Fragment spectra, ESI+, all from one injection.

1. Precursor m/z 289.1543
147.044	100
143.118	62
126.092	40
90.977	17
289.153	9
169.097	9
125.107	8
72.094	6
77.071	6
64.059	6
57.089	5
Ion C16H21N2O3+, likely [M+H]+ of C16H20N2O3; structure open. Estimated probability 0.71. Elutes at 1.9 min.
Peak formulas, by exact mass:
- 77.071 C2H9N2O+
- 125.107 C7H13N2+
- 126.092 C7H12NO+
- 143.118 C7H15N2O+
- 147.044 C9H7O2+
- 169.097 C8H13N2O2+
- 289.153 C16H21N2O3+ (precursor)

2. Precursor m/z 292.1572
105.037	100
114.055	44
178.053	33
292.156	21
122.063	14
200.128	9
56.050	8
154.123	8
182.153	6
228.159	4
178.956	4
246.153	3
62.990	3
Candidate ion formulas, none certain: C13H26NO4S+ (86% of fragment height). The first would be C13H25NO4S as [M+H]+. If C13H26NO4S+: assigned ions: 228.159 C12H22NO3+, 200.128 C10H18NO3+, 178.053 C6H12NO3S+, 154.123 C9H16NO+, 122.063 C4H12NOS+, 114.055 C5H8NO2+, 105.037 C4H9OS+, 56.050 C3H6N+. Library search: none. Elutes at 2.2 min.

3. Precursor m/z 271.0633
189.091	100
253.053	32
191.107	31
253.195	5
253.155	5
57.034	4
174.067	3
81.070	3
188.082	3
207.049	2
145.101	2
Ion C12H15O5S+, likely [M+H]+ of C12H14O5S; structure open. Estimated probability 0.70. Elutes at 2.4 min.
Peak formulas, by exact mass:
- 189.091 C12H13O2+
- 191.107 C12H15O2+
- 253.053 C12H13O4S+

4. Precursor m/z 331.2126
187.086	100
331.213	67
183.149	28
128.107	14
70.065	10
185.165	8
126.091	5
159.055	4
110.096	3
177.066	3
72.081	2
Candidate ion formulas, none certain: C18H27N4O2+ (100% of fragment height). The first would be C18H26N4O2 as [M+H]+. If C18H27N4O2+: assigned ions: 187.086 C11H11N2O+, 185.165 C10H21N2O+, 183.149 C10H19N2O+, 128.107 C7H14NO+, 126.091 C7H12NO+, 70.065 C4H8N+. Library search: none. Elutes at 2.5 min.

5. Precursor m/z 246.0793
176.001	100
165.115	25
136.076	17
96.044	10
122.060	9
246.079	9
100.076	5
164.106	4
Candidate ion formulas, none certain: C10H16NO4S+ (87% of fragment height); C13H13ClN3+ (40% of fragment height). The first would be C10H15NO4S as [M+H]+. If C10H16NO4S+: fragments: 176.001 C5H6NO4S+, 164.106 C10H14NO+, 136.076 C8H10NO+, 122.060 C7H8NO+, 100.076 C5H10NO+, 96.044 C5H6NO+. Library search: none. Elutes at 2.7 min.

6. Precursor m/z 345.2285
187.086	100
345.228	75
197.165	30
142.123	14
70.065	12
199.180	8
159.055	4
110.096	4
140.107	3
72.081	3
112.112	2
Ion C19H29N4O2+, likely [M+H]+ of C19H28N4O2; structure open. Estimated probability 0.81. Elutes at 2.8 min.
Peak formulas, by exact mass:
- 70.065 C4H8N+
- 142.123 C8H16NO+
- 159.055 C9H7N2O+
- 187.086 C11H11N2O+
- 197.165 C11H21N2O+
- 199.180 C11H23N2O+
- 345.228 C19H29N4O2+ (precursor)

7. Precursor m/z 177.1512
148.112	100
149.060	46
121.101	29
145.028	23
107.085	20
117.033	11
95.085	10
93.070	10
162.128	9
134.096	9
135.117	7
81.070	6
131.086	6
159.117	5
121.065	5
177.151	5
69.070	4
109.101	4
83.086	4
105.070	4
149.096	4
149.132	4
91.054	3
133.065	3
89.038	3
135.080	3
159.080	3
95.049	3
By mass alone: 162.128 C11H16N+, 148.112 C10H14N+, 134.096 C9H12N+, 107.085 C8H11+. Formula: undetermined. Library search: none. Elutes at 3.0 min.

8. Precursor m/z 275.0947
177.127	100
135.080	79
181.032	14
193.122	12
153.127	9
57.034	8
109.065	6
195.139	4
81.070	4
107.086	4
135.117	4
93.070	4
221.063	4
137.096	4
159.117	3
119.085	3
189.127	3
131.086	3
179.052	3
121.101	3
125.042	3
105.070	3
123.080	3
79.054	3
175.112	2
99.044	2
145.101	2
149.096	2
Tentative composition C12H19O5S+. Estimated probability 0.78. Elutes at 3.2 min.
Peak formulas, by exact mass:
- 57.034 C3H5O+
- 81.070 C6H9+
- 107.086 C8H11+
- 109.065 C7H9O+
- 135.080 C9H11O+
- 153.127 C10H17O+
- 177.127 C12H17O+
- 181.032 C9H9O2S+
- 193.122 C12H17O2+
- 195.139 C12H19O2+

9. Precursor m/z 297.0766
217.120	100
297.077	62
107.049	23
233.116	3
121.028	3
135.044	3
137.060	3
Ion C12H18NaO5S+, likely [M+Na]+ of C12H18O5S; structure open. Estimated probability 0.77. Elutes at 3.2 min.
Peak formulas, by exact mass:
- 107.049 C7H7O+
- 217.120 C12H18NaO2+
- 297.077 C12H18NaO5S+ (precursor)

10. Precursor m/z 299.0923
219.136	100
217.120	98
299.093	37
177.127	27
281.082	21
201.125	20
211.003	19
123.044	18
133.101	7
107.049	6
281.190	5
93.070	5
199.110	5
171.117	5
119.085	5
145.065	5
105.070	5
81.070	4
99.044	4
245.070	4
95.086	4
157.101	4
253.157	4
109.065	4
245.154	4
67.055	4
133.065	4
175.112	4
Tentative composition C12H20NaO5S+. Estimated probability 0.53. Elutes at 3.3 min.
Peak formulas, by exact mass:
- 81.070 C6H9+
- 93.070 C7H9+
- 95.086 C7H11+
- 99.044 C5H7O2+
- 105.070 C8H9+
- 107.049 C7H7O+
- 119.085 C9H11+
- 123.044 C7H7O2+
- 145.065 C10H9O+
- 157.101 C12H13+
- 201.125 C12H18NaO+
- 211.003 C7H8NaO4S+
- 217.120 C12H18NaO2+
- 219.136 C12H20NaO2+
- 281.082 C12H18NaO4S+
- 299.093 C12H20NaO5S+ (precursor)

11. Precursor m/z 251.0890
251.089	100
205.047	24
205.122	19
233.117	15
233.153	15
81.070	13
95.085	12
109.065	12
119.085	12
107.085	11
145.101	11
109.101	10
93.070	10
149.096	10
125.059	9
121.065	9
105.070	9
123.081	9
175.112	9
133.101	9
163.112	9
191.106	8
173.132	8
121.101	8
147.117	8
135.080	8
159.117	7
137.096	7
Ion C11H16NaO5+, likely [M+Na]+ of C11H16O5; structure open. Estimated probability 0.78. Elutes at 3.4 min.
Peak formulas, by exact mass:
- 81.070 C6H9+
- 93.070 C7H9+
- 95.085 C7H11+
- 105.070 C8H9+
- 107.085 C8H11+
- 109.065 C7H9O+
- 109.101 C8H13+
- 119.085 C9H11+
- 121.065 C8H9O+
- 123.081 C8H11O+
- 125.059 C7H9O2+
- 135.080 C9H11O+
- 137.096 C9H13O+
- 149.096 C10H13O+
- 205.047 C9H10NaO4+
- 251.089 C11H16NaO5+ (precursor)

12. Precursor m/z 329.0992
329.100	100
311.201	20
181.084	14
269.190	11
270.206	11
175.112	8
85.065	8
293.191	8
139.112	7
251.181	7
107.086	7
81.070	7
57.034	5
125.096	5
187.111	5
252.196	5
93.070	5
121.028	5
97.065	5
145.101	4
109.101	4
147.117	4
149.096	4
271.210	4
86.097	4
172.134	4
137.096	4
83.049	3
By mass alone: 149.096 C10H13O+, 139.112 C9H15O+, 137.096 C9H13O+, 125.096 C8H13O+, 109.101 C8H13+, 107.086 C8H11+, 97.065 C6H9O+, 93.070 C7H9+, 86.097 C5H12N+, 85.065 C5H9O+, 83.049 C5H7O+, 81.070 C6H9+, 57.034 C3H5O+. Commonly read as 86.097 (leucine or isoleucine immonium), though other structures fit. Formula: undetermined. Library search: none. Elutes at 3.5 min.

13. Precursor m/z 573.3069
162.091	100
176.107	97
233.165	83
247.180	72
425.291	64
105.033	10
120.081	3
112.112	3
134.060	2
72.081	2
Tentative composition C33H41N4O5+. This ion alone may not settle the call. Estimated probability 0.69. Elutes at 3.8 min.
Peak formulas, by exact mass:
- 105.033 C7H5O+
- 162.091 C10H12NO+
- 176.107 C11H14NO+
- 233.165 C14H21N2O+
- 247.180 C15H23N2O+
- 425.291 C25H37N4O2+

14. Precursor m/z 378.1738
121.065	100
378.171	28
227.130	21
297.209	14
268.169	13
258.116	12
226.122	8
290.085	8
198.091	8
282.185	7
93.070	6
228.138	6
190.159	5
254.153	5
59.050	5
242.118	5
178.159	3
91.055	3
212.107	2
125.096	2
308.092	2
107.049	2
Tentatively Sulfinalol, COc1ccc(CCC(C)NCC(O)c2ccc(O)c(S(C)=O)c2)cc1 (C20H27NO4S, [M+H]+). Estimated probability 0.56. Elutes at 3.8 min.
Peak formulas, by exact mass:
- 59.050 C3H7O+
- 93.070 C7H9+
- 121.065 C8H9O+
- 190.159 C13H20N+
- 198.091 C13H12NO+
- 226.122 C15H16NO+
- 227.130 C15H17NO+•
- 228.138 C15H18NO+
- 242.118 C15H16NO2+
- 254.153 C17H20NO+
- 258.116 C12H20NO3S+
- 268.169 C18H22NO+
- 282.185 C19H24NO+
- 290.085 C15H16NO3S+
- 297.209 C20H27NO+•
- 378.171 C20H28NO4S+ (precursor)
Candidates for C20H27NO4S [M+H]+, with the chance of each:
- Sulfinalol, COc1ccc(CCC(C)NCC(O)c2ccc(O)c(S(C)=O)c2)cc1, p=0.56
- not listed, p=0.44

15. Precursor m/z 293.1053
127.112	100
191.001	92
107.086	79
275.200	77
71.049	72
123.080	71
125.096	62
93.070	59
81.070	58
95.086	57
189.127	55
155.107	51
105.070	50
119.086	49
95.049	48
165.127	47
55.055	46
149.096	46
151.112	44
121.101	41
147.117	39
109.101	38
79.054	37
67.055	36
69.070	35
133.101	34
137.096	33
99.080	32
Candidate ion formulas, none certain: C15H18ClN2O2+ (94% of fragment height); C12H21O6S+ (89% of fragment height). The first would be C15H17ClN2O2 as [M+H]+. If C15H18ClN2O2+: main product ions: 191.001 C9H4ClN2O+, 189.127 C13H17O+, 165.127 C11H17O+, 155.107 C9H15O2+, 151.112 C10H15O+, 149.096 C10H13O+, 137.096 C9H13O+, 127.112 C8H15O+, 125.096 C8H13O+, 123.080 C8H11O+, 119.086 C9H11+, 109.101 C8H13+, 107.086 C8H11+, 105.070 C8H9+, 99.080 C6H11O+, 95.086 C7H11+, 95.049 C6H7O+, 93.070 C7H9+, 81.070 C6H9+, 79.054 C6H7+, 71.049 C4H7O+, 69.070 C5H9+, 67.055 C5H7+, 55.055 C4H7+. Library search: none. Elutes at 3.9 min.

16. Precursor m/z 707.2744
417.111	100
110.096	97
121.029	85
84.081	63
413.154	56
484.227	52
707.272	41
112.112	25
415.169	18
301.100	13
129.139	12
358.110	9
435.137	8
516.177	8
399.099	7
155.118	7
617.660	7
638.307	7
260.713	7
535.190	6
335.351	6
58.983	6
By mass alone: 155.118 C8H15N2O+, 129.139 C7H17N2+, 112.112 C7H14N+, 110.096 C7H12N+, 84.081 C5H10N+. Commonly read as 84.081 (lysine or pipecolate immonium), though other structures fit. Formula: undetermined. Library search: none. Elutes at 4.0 min.

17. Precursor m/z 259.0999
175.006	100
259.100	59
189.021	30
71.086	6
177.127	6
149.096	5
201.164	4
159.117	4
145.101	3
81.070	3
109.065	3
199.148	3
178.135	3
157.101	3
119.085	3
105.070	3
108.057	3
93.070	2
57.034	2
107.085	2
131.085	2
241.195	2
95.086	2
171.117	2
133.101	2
Tentative composition C12H19O4S+. Estimated probability 0.76. Elutes at 4.2 min.
Peak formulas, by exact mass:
- 71.086 C5H11+
- 149.096 C10H13O+
- 175.006 C6H7O4S+
- 177.127 C12H17O+
- 189.021 C7H9O4S+
- 259.100 C12H19O4S+ (precursor)

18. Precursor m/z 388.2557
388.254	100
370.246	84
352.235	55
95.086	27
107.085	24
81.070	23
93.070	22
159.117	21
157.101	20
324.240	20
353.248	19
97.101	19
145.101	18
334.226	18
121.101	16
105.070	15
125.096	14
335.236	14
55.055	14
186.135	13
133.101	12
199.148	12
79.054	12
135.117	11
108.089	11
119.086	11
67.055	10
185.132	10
Tentative composition C24H35O4+. What was isolated is the M+1 isotope of that ion. Estimated probability 0.76. Elutes at 4.4 min.

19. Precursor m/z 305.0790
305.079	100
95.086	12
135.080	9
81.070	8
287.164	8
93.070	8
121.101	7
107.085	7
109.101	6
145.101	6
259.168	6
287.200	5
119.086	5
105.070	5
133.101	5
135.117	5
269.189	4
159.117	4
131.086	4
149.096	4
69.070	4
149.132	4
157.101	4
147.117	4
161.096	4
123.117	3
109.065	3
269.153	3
Tentative composition C17H14NaO4+. This ion alone may not settle the call. Elutes at 4.4 min.

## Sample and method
Source given for the study: environmental samples
Mass spectrometer: Q Exactive
Method: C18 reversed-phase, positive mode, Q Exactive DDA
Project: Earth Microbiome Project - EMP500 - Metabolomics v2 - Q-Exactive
